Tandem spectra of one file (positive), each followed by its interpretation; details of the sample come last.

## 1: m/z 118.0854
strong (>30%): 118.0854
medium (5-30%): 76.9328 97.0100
Best ion formula, uncertain: C5H12NO2+. Another ion of the same compound would help confirm this. Observed at 5.7 min.

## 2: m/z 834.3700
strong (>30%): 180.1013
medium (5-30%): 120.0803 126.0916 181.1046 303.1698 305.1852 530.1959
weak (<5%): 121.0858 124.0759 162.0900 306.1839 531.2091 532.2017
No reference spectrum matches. No formula scored well. Small ions: 126.0916 C7H12NO+, 120.0803 C8H10N+. Observed at 2.9 min.

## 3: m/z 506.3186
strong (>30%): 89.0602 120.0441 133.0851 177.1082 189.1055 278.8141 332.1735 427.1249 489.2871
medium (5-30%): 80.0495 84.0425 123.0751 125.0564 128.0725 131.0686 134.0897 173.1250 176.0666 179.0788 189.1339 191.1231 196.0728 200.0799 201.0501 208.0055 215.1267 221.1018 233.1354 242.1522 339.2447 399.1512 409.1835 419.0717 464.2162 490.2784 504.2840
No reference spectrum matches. No formula scored well. Small ions: 89.0602 C4H9O2+, 80.0495 C5H6N+. Possible markers: 89.0602 (polyethylene glycol unit). Observed at 2.4 min.

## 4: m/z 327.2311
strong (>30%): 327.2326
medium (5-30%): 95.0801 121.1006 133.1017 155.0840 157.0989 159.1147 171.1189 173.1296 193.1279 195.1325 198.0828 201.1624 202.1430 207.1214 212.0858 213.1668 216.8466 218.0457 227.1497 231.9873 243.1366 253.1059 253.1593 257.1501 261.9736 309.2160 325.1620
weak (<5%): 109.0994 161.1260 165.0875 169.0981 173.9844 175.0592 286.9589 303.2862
Best ion formula, uncertain: C22H31O2+. Observed at 4.9 min.

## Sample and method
Sample origin: Homo sapiens
Mass spectrometer: maXis
Extract: methanol-water (1:1)
Clinical group: liver cirrhosis
Material: feces
Method: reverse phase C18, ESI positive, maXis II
Title: twin study
